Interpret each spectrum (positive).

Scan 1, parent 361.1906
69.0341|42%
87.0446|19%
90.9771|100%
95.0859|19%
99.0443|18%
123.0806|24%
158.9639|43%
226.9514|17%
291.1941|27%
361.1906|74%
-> Fragments with one fitting formula: 123.0806 C8H11O+, 99.0443 C5H7O2+, 95.0859 C7H11+, 87.0446 C4H7O2+. tR 3.3 min.

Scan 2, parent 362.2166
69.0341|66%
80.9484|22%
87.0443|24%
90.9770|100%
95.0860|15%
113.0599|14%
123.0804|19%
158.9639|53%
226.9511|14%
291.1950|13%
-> Assigned ions: 87.0443 C4H7O2+, 69.0341 C4H5O+. Ion formula probably C17H32NO7+. Much of the strong signal is not assigned to this ion. tR 3.4 min.

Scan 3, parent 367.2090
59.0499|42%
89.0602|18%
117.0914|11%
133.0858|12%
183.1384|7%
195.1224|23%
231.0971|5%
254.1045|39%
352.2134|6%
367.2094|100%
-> Ion C18H32NaO6+, likely [M+Na]+ of C18H32O6; structure open. This scan alone may not settle the call. tR 3.4 min.

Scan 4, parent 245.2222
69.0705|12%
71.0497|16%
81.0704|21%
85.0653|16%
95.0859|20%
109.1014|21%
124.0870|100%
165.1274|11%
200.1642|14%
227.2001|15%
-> Ion formula probably C13H29N2O2+. Another ion of the same compound would help confirm this. tR 3.4 min.

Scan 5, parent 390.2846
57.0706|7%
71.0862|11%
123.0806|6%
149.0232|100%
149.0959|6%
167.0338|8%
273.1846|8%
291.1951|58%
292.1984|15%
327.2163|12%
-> Fragments with one fitting formula: 149.0959 C10H13O+, 149.0232 C8H5O3+, 123.0806 C8H11O+. Often a marker: 149.0232 (phthalate); isomers are possible. tR 3.5 min.

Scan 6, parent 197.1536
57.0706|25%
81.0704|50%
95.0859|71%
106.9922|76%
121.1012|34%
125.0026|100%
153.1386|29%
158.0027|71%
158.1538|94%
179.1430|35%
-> The ion is C12H21O2+. tR 3.5 min.

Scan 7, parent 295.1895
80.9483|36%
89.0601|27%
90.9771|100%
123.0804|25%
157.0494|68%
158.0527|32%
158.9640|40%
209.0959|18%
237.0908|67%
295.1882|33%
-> Ion formula probably C17H27O4+. Another ion of the same compound would help confirm this. Much of the strong signal is not assigned to this ion. tR 3.5 min.

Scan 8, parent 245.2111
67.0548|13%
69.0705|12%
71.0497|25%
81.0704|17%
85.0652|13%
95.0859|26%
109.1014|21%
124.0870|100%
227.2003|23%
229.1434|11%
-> Fragments: 227.2003 C14H27O2+, 109.1014 C8H13+, 95.0859 C7H11+, 71.0497 C4H7O+. Ion C14H29O3+, likely [M+H]+ of C14H28O3; structure open. tR 3.5 min.

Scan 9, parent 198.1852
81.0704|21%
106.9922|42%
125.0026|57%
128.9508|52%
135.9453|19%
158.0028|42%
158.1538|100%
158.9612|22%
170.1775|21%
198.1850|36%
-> The ion is C12H24NO+. This scan alone may not settle the call. tR 3.6 min.

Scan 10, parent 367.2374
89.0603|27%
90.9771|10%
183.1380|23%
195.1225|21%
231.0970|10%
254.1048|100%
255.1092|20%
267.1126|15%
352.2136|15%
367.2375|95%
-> Fragments with one fitting formula: 89.0603 C4H9O2+. Often a marker: 89.0603 (polyethylene glycol unit); isomers are possible. tR 3.6 min.

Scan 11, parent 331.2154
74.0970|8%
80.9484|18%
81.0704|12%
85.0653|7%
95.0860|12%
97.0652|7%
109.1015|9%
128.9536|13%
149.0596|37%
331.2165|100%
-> Fragments with one fitting formula: 109.1015 C8H13+, 97.0652 C6H9O+, 95.0860 C7H11+, 85.0653 C5H9O+, 81.0704 C6H9+, 74.0970 C4H12N+. tR 3.6 min.

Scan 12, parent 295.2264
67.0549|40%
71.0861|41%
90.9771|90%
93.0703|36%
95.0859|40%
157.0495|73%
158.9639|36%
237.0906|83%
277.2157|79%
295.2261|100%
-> Ion C18H31O3+, likely [M+H]+ of C18H30O3; structure open. tR 3.6 min.

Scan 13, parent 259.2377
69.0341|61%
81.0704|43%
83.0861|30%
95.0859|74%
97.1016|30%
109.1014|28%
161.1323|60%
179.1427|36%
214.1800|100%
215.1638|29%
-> Ion formula probably C14H31N2O2+. This spectrum alone may not be enough to confirm it. tR 3.6 min.

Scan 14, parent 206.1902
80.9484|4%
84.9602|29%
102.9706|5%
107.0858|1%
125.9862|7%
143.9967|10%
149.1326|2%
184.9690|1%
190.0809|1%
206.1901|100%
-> Ion formula probably C14H24N+. Another ion of the same compound would help confirm this. tR 3.7 min.

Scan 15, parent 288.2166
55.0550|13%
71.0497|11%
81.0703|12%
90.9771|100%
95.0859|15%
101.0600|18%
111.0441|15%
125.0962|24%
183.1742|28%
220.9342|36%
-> Ion C15H30NO4+, likely [M+NH4]+ of C15H26O4; structure open. tR 3.7 min.

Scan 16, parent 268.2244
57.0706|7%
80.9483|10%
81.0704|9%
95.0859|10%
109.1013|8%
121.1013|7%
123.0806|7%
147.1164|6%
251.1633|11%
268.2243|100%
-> Ion formula probably C14H31NNaO2+. Another ion of the same compound would help confirm this. tR 3.7 min.

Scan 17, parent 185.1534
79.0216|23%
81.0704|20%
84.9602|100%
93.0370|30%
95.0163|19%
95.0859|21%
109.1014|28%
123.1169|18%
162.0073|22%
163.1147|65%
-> Main product ions: 109.1014 C8H13+, 95.0859 C7H11+. Ion C11H21O2+, likely [M+H]+ of C11H20O2; structure open. Much of the strong signal is not assigned to this ion. tR 3.7 min.

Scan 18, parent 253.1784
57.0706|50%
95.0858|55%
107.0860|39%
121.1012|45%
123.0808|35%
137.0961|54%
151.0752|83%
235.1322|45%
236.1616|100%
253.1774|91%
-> Fragments with one fitting formula: 137.0961 C9H13O+, 123.0808 C8H11O+, 121.1012 C9H13+, 107.0860 C8H11+, 95.0858 C7H11+. tR 3.7 min.

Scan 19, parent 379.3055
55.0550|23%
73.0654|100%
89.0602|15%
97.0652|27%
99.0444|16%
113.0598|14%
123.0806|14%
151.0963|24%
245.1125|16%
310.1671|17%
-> Candidate ion formulas, none certain: C20H43O6+ (72% of fragment height). Fragments with one fitting formula: 123.0806 C8H11O+, 113.0598 C6H9O2+, 99.0444 C5H7O2+, 97.0652 C6H9O+, 89.0602 C4H9O2+, 73.0654 C4H9O+. Often a marker: 89.0602 (polyethylene glycol unit); isomers are possible. tR 3.7 min.

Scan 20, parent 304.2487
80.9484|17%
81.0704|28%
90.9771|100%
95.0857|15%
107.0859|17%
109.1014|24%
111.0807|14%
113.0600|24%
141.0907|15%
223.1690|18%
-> Fragments with one fitting formula: 95.0857 C7H11+, 81.0704 C6H9+. tR 3.7 min.

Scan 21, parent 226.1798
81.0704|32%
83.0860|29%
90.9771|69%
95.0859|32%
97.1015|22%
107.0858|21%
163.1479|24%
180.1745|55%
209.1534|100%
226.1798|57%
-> Ion formula probably C13H24NO2+. tR 3.7 min.

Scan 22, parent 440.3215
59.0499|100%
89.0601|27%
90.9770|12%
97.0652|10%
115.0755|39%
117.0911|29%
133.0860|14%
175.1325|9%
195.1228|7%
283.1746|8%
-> Ion C21H46NO8+, likely [M+NH4]+ of C21H42O8; structure open. This scan alone may not settle the call. tR 3.7 min.
Chance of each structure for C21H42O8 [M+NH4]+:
CC(O)COC(C)COC(C)COC(C)COC(C)COC(C)COCC1CO1 (in silico) (9%)
CC(=O)COC(C)COC(C)COC(C)COC(C)COC(C)COC(C)CO (in silico) (3%)
something else (88%)

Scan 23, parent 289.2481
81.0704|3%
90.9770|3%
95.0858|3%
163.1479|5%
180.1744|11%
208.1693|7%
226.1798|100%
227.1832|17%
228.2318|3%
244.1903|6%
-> Ion formula probably C15H33N2O3+. tR 3.8 min.

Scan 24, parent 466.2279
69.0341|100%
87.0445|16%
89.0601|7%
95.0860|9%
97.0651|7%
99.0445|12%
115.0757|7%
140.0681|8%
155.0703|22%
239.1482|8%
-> [M+NH4]+ of C20H32O11; best candidate, uncertain: CC(O)CC(=O)OC(C)CC(=O)OC(C)CC(=O)OC(C)CC(=O)OC(C)CC(=O)O. Class: Carboxylic acids and derivatives. This scan alone may not settle the call. tR 3.8 min.
Chance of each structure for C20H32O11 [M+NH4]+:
CC(O)CC(=O)OC(C)CC(=O)OC(C)CC(=O)OC(C)CC(=O)OC(C)CC(=O)O (60%)
something else (40%)

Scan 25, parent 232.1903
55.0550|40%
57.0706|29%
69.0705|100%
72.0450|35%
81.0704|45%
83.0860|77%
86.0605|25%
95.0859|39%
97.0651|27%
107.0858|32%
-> Ion C12H26NO3+, likely [M+H]+ of C12H25NO3; structure open. tR 3.8 min.

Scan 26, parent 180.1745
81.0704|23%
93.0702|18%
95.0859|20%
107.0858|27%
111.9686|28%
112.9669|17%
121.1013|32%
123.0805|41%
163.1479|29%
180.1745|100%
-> Main product ions: 163.1479 C12H19+, 121.1013 C9H13+, 107.0858 C8H11+. The ion is C12H22N+. tR 3.8 min.

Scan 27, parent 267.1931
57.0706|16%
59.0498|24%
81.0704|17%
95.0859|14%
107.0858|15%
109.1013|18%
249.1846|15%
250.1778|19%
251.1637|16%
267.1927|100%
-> Ion formula probably C14H28NaO3+. Another ion of the same compound would help confirm this. tR 3.8 min.

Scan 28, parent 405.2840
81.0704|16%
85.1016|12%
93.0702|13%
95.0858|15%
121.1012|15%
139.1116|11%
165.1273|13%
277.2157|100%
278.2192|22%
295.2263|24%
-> Fragments: 295.2263 C18H31O3+, 277.2157 C18H29O2+, 165.1273 C11H17O+, 121.1012 C9H13+, 95.0858 C7H11+, 81.0704 C6H9+. Tentatively the lipid MG 18:1;O3 (C21H40O7, [M+H]+). tR 3.8 min.

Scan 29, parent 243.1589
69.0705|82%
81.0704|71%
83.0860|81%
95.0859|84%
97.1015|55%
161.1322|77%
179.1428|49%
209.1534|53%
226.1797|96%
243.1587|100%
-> Fragment formulas: 95.0859 C7H11+, 83.0860 C6H11+, 69.0705 C5H9+. The ion is C13H23O4+. tR 3.9 min.

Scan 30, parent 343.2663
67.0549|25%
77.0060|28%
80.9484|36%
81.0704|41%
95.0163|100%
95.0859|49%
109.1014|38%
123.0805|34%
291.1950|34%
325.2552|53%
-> Fragments with one fitting formula: 123.0805 C8H11O+, 109.1014 C8H13+, 95.0859 C7H11+, 81.0704 C6H9+. tR 3.9 min.

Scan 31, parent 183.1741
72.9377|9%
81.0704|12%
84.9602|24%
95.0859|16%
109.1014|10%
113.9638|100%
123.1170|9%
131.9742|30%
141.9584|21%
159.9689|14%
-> Ion C12H23O+, likely [M+H]+ of C12H22O; structure open. Much of the strong signal is not assigned to this ion. tR 3.9 min.

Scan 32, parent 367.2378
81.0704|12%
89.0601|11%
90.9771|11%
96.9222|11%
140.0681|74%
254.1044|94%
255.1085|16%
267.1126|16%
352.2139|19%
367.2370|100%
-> Fragments with one fitting formula: 89.0601 C4H9O2+, 81.0704 C6H9+. tR 4.0 min.

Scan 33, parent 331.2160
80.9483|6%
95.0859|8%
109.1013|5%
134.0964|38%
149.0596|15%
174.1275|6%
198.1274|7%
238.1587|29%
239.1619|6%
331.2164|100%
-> Fragments with one fitting formula: 174.1275 C12H16N+, 134.0964 C9H12N+, 109.1013 C8H13+, 95.0859 C7H11+. tR 4.0 min.

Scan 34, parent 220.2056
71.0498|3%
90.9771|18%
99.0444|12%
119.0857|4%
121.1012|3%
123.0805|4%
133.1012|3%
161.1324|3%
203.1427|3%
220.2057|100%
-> Fragment formulas: 133.1012 C10H13+, 121.1012 C9H13+, 119.0857 C9H11+. Ion formula probably C15H26N+. tR 4.0 min.

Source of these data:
Acquired on: Q Exactive
Study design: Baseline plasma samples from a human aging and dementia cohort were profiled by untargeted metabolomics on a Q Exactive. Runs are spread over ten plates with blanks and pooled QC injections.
Sample: run type: blank
Study: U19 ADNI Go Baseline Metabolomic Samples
